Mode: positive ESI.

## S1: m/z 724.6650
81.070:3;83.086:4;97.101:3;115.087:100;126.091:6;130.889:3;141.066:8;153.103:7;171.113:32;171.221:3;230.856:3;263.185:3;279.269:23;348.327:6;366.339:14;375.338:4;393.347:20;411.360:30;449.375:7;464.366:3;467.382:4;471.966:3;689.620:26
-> Low-mass fragments fit 171.113 C8H15N2O2+, 153.103 C8H13N2O+, 141.066 C6H9N2O2+, 126.091 C7H12NO+, 115.087 C5H11N2O+. Observed at 11.4 min.

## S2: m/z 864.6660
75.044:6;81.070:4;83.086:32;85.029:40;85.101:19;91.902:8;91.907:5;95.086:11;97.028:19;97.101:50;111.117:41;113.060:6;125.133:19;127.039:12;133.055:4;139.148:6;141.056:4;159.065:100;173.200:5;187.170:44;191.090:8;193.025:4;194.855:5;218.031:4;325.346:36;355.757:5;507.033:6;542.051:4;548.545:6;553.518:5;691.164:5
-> Low-mass fragments fit 159.065 C7H11O4+, 139.148 C10H19+, 127.039 C6H7O3+, 125.133 C9H17+, 113.060 C6H9O2+, 111.117 C8H15+, 97.101 C7H13+, 97.028 C5H5O2+, 95.086 C7H11+, 85.101 C6H13+, 85.029 C4H5O2+, 83.086 C6H11+, 75.044 C3H7O2+. Observed at 11.4 min.

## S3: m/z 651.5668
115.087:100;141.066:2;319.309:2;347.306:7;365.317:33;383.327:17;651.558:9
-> Likely formula C39H74N2O5 ([M+H]+, ion C39H75N2O5+). Class: Carboxylic acids and derivatives. This scan alone may not settle the call. Observed at 11.5 min.
Annotated peaks: m/z 115.087 C5H11N2O+; m/z 347.306 C22H39N2O+; m/z 365.317 C22H41N2O2+; m/z 383.327 C22H43N2O3+
Possible structures for C39H74N2O5 [M+H]+ (probability): 0.07 CCCCCCCCC=CCCCCCCCC(=O)OC(CCCCCCCCCCCCC)CC(=O)NC(CCCN)C(=O)O (in silico); 0.06 CCCCCCCCC=CCCCCCCCC(=O)OC(CCCCCCCC)CCCCCCC(=O)NC(CCCN)C(=O)O; 0.87 none of these

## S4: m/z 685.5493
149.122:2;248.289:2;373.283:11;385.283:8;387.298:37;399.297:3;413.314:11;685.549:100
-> Tentative formulas, best first: C40H74N2NaO5+, score 0.19. Observed at 11.5 min.

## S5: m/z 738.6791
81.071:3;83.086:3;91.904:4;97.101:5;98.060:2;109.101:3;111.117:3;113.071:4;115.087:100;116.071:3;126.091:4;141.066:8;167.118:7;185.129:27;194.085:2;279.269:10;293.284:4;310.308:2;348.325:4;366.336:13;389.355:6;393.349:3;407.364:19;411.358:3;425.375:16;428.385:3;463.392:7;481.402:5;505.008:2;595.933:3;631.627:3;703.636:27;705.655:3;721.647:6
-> Low-mass fragments fit 141.066 C6H9N2O2+, 115.087 C5H11N2O+, 97.101 C7H13+. Observed at 11.5 min.

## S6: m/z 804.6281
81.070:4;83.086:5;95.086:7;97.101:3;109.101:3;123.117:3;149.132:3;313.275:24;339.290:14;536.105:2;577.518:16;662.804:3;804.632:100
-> Low-mass fragments fit 149.132 C11H17+, 123.117 C9H15+, 109.101 C8H13+, 97.101 C7H13+, 95.086 C7H11+, 83.086 C6H11+, 81.070 C6H9+. Observed at 11.5 min.

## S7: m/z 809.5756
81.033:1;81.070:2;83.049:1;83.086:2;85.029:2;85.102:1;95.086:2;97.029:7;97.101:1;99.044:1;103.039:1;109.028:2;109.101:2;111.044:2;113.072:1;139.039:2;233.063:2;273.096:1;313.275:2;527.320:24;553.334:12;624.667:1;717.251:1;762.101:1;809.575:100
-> Low-mass fragments fit 111.044 C6H7O2+, 109.101 C8H13+, 109.028 C6H5O2+, 103.039 C4H7O3+, 99.044 C5H7O2+, 97.101 C7H13+, 97.029 C5H5O2+, 95.086 C7H11+, 85.029 C4H5O2+, 83.086 C6H11+, 83.049 C5H7O+, 81.070 C6H9+. Observed at 11.5 min.

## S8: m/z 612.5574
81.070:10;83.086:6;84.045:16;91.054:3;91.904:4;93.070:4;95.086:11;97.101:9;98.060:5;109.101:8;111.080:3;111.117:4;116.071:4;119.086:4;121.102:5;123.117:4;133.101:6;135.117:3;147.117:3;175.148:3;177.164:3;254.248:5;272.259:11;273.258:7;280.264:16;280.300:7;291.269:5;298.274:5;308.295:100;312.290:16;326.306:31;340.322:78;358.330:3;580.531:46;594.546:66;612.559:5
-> Likely formula C37H73NO5 ([M+H]+, ion C37H74NO5+). Observed at 11.9 min.
Annotated peaks: m/z 81.070 C6H9+; m/z 83.086 C6H11+; m/z 84.045 C4H6NO+; m/z 95.086 C7H11+; m/z 97.101 C7H13+; m/z 98.060 C5H8NO+; m/z 109.101 C8H13+; m/z 111.117 C8H15+; m/z 116.071 C5H10NO2+; m/z 119.086 C9H11+; m/z 121.102 C9H13+; m/z 123.117 C9H15+; m/z 133.101 C10H13+; m/z 254.248 C16H32NO+; m/z 272.259 C16H34NO2+; m/z 273.258 C20H33+; m/z 280.264 C18H34NO+; m/z 280.300 C19H38N+; m/z 291.269 C20H35O+; m/z 298.274 C18H36NO2+; m/z 308.295 C20H38NO+; m/z 312.290 C19H38NO2+; m/z 326.306 C20H40NO2+; m/z 340.322 C21H42NO2+; m/z 580.531 C36H70NO4+ loss of CH4O; m/z 594.546 C37H72NO4+ loss of H2O; m/z 612.559 C37H74NO5+ precursor

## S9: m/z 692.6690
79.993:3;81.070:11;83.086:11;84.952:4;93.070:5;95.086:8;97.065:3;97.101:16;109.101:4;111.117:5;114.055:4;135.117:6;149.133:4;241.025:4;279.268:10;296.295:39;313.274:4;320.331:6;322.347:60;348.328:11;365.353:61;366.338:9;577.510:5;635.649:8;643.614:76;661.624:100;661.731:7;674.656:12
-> Low-mass fragments fit 135.117 C10H15+, 111.117 C8H15+, 97.101 C7H13+, 95.086 C7H11+, 83.086 C6H11+, 81.070 C6H9+. Observed at 12.1 min.

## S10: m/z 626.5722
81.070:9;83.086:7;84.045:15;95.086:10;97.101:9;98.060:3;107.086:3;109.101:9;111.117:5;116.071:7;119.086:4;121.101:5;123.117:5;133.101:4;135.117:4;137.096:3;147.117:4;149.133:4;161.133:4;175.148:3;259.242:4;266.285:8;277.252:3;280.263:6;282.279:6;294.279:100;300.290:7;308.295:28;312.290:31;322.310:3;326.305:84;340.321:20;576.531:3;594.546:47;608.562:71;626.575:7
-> Likely the lipid Cer 38:1;O4 (C38H75NO5, [M+H]+). Observed at 12.2 min.
Annotated peaks: m/z 81.070 C6H9+; m/z 83.086 C6H11+; m/z 84.045 C4H6NO+; m/z 95.086 C7H11+; m/z 97.101 C7H13+; m/z 109.101 C8H13+; m/z 111.117 C8H15+; m/z 116.071 C5H10NO2+; m/z 121.101 C9H13+; m/z 123.117 C9H15+; m/z 149.133 C11H17+; m/z 266.285 C18H36N+; m/z 280.263 C18H34NO+; m/z 282.279 C18H36NO+; m/z 294.279 C19H36NO+; m/z 300.290 C18H38NO2+; m/z 308.295 C20H38NO+; m/z 312.290 C19H38NO2+; m/z 326.305 C20H40NO2+; m/z 340.321 C21H42NO2+; m/z 594.546 C37H72NO4+ loss of CH4O; m/z 608.562 C38H74NO4+ loss of H2O; m/z 626.575 C38H76NO5+ precursor

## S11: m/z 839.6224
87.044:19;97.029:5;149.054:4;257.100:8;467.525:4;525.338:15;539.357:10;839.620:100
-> Low-mass fragments fit 97.029 C5H5O2+, 87.044 C4H7O2+. Observed at 12.6 min.

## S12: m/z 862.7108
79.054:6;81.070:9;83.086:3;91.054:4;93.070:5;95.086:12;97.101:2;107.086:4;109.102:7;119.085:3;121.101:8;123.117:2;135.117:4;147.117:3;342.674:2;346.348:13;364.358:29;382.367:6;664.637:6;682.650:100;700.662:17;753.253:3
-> A weak lead: HexCer 46:3;O3, C52H97NO9, [M+H-H2O]+. Observed at 13.2 min.
Annotated peaks: m/z 79.054 C6H7+; m/z 81.070 C6H9+; m/z 93.070 C7H9+; m/z 95.086 C7H11+; m/z 107.086 C8H11+; m/z 109.102 C8H13+; m/z 121.101 C9H13+; m/z 346.348 C24H44N+; m/z 364.358 C24H46NO+; m/z 382.367 C24H48NO2+; m/z 682.650 C46H84NO2+ loss of C6H12O6; m/z 700.662 C46H86NO3+ loss of C6H10O5

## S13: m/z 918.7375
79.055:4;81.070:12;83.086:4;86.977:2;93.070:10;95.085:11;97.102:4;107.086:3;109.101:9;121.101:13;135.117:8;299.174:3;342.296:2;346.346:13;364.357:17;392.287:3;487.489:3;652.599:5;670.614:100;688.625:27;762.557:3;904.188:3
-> Low-mass fragments fit 135.117 C10H15+, 121.101 C9H13+, 109.101 C8H13+, 95.085 C7H11+, 93.070 C7H9+, 81.070 C6H9+. Observed at 13.3 min.

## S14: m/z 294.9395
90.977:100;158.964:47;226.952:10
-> Reads as inorganic or metal-containing ion. Observed at 13.7 min.

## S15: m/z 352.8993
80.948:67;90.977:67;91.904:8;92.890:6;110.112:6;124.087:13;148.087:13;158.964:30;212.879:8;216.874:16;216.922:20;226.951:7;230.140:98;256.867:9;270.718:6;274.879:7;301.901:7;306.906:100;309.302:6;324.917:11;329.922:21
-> Reads as inorganic or metal-containing ion. Observed at 13.7 min.

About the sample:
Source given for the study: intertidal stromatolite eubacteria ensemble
MS platform: Q Exactive
Preparation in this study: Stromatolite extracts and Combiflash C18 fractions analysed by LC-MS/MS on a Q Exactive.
Setting: intertidal pool
Title: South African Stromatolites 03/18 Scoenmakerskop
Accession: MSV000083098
